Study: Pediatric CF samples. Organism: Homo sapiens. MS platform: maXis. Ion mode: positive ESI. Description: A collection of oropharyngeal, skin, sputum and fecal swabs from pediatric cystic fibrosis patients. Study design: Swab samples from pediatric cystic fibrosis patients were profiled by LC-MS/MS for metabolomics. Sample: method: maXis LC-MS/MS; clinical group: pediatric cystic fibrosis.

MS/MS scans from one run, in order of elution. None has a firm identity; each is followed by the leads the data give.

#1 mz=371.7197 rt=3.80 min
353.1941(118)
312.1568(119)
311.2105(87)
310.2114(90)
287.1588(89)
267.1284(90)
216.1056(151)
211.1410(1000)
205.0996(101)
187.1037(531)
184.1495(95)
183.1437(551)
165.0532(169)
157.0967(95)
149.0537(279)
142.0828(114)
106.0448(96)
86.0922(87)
Fragments with one fitting formula: 157.0967 C7H13N2O2+. No confident formula. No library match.

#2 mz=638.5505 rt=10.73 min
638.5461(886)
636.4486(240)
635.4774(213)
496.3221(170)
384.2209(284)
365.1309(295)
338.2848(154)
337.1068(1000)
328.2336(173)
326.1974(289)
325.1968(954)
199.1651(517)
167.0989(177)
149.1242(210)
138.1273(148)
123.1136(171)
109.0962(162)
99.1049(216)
Fragments with one fitting formula: 138.1273 C9H16N+. No confident formula. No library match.

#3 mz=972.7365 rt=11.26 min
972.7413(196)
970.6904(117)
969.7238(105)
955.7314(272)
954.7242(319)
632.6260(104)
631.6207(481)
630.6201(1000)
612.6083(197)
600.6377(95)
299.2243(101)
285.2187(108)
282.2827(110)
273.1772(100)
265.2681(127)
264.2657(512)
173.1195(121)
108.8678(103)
Precursor loses H2O to 954.7242. No confident formula. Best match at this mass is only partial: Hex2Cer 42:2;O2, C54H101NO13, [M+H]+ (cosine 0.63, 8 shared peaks).

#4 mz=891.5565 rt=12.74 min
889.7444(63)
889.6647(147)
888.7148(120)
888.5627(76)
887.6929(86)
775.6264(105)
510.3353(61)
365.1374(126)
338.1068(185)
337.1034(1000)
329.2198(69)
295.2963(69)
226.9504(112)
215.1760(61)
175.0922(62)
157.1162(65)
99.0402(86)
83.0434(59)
No confident formula. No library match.

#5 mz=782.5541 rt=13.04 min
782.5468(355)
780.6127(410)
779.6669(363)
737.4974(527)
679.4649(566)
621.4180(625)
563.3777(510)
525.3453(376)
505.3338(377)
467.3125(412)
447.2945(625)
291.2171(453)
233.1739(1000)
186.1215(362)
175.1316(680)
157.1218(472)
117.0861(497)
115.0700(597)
Precursor loses C2H7N to 737.4974. Fragments with one fitting formula: 157.1218 C9H17O2+. No confident formula. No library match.

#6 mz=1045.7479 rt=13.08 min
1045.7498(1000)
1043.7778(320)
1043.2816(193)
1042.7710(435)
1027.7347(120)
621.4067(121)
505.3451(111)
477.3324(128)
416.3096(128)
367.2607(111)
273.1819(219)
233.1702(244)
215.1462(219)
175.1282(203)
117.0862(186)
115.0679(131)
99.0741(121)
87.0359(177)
Precursor loses H2O to 1027.7347. No confident formula. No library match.
